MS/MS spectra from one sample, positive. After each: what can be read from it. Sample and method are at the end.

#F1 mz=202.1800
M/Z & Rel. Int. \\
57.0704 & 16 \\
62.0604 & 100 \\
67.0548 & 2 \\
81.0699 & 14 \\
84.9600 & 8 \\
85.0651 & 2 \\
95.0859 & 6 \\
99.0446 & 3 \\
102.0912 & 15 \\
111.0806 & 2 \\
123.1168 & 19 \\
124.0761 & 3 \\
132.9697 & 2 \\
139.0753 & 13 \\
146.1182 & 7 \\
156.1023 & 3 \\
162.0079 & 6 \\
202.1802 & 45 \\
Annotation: Likely 4-Hydroxy-1-(2-hydroxyethyl)-2,2,6,6-tetramethylpiperidine, CC1(C)CC(O)CC(C)(C)N1CCO (C11H23NO2, [M+H]+). (p = 0.82). RT = 1.5 min.
Fragment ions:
  57.0704: C4H9+
  62.0604: C2H8NO+
  81.0699: C6H9+
  95.0859: C7H11+
  102.0912: C5H12NO+
  123.1168: C9H15+ (loss of C2H9NO2)
  146.1182: C7H16NO2+ (loss of C4H8)
  202.1802: C11H24NO2+ precursor
Candidates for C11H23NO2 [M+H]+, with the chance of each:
  4-Hydroxy-1-(2-hydroxyethyl)-2,2,6,6-tetramethylpiperidine, CC1(C)CC(O)CC(C)(C)N1CCO 0.82
  not listed 0.18

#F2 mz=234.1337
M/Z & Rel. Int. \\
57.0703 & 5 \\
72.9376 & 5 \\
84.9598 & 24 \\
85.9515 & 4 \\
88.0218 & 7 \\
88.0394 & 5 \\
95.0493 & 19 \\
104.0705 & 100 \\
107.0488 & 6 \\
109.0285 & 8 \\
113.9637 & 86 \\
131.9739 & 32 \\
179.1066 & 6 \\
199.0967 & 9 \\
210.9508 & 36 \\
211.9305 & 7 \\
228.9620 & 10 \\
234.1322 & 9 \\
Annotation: C10H20NO5+; most likely C10H19NO5 as [M+H]+. No structure assigned. Much of the strong signal is not assigned to this ion. RT = 1.5 min

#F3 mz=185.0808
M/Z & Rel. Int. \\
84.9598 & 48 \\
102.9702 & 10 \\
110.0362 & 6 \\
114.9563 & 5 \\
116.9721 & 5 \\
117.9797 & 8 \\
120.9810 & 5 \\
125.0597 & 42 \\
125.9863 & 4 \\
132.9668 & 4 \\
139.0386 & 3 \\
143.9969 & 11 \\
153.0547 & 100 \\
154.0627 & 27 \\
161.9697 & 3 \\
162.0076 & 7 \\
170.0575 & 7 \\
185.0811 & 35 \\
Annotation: C9H13O4+; most likely C9H12O4 as [M+H]+. No structure assigned. A better scan would help confirm this. (p = 0.87). RT = 1.6 min.
Fragment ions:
  125.0597: C7H9O2+ (loss of C2H4O2)
  153.0547: C8H9O3+ (loss of CH4O)
  154.0627: C8H10O3+•
  185.0811: C9H13O4+ precursor
Candidates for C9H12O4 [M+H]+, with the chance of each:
  3,4,5-Trimethoxyphenol, COc1cc(O)cc(OC)c1OC 0.18
  2,4,5-trimethoxyphenol, COc1cc(OC)c(OC)cc1O 0.05
  not listed 0.77

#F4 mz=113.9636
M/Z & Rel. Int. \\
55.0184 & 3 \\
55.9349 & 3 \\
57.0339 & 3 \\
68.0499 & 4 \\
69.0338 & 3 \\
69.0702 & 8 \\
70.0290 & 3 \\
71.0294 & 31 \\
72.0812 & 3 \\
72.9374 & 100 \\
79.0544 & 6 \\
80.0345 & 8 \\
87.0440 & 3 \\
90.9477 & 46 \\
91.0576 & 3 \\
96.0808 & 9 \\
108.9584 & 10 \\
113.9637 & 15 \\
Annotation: Likely iron adduct ion: FeC2H4NO+. (p = 0.97). RT = 1.6 min

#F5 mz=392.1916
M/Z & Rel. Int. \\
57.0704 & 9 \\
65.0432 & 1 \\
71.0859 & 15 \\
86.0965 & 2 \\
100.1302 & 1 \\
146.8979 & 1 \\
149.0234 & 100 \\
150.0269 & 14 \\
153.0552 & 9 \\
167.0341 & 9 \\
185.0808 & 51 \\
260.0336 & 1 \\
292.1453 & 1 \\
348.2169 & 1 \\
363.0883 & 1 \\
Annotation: Ion formula probably C17H30NO9+. (p = 0.60). RT = 1.6 min.
Fragment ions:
  57.0704: C4H9+
  71.0859: C5H11+
  149.0234: C8H5O3+
  153.0552: C8H9O3+
  167.0341: C8H7O4+
  185.0808: C9H13O4+

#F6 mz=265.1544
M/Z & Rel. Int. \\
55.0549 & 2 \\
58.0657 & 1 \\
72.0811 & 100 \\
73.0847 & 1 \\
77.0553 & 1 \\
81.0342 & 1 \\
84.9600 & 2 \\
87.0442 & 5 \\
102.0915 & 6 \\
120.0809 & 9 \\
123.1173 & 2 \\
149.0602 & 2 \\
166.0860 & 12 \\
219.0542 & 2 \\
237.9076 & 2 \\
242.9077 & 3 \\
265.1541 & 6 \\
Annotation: Likely Valylphenylalanine, CC(C)C(N)C(=O)NC(Cc1ccccc1)C(=O)O or a close isomer (C14H20N2O3, [M+H]+). (p = 0.75). RT = 1.6 min.
Fragment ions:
  72.0811: C4H10N+
  87.0442: C4H7O2+
  102.0915: C5H12NO+
  120.0809: C8H10N+
  166.0860: C9H12NO2+ (loss of C5H9NO)
  265.1541: C14H21N2O3+ precursor
Candidates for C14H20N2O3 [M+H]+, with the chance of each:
  Valylphenylalanine, CC(C)C(N)C(=O)NC(Cc1ccccc1)C(=O)O 0.75
  not listed 0.25

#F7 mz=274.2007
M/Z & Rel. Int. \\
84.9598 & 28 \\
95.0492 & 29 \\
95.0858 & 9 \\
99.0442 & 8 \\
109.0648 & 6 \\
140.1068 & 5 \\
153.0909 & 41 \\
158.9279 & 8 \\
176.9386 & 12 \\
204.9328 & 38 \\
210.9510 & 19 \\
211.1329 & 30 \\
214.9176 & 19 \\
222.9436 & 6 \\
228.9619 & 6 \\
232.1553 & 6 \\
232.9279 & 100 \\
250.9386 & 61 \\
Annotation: Ion formula probably C14H28NO4+. A better scan would help confirm this. Much of the strong signal is not assigned to this ion. RT = 1.6 min

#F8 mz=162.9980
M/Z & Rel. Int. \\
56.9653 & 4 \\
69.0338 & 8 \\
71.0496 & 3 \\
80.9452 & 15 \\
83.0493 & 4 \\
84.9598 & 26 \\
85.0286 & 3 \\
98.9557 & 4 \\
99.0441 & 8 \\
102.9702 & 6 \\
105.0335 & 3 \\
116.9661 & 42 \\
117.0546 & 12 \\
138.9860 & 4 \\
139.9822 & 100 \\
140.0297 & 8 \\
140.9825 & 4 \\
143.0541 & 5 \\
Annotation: Reads as inorganic or metal-containing ion. A better scan would help confirm this. (p = 0.78). RT = 1.6 min

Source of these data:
Source given for the study: environmental samples
Mass spectrometer: Q Exactive
Preparation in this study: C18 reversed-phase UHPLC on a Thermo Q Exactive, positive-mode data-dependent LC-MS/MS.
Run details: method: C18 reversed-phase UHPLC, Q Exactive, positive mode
Dataset: EMP 500 Metabolomics
Tags: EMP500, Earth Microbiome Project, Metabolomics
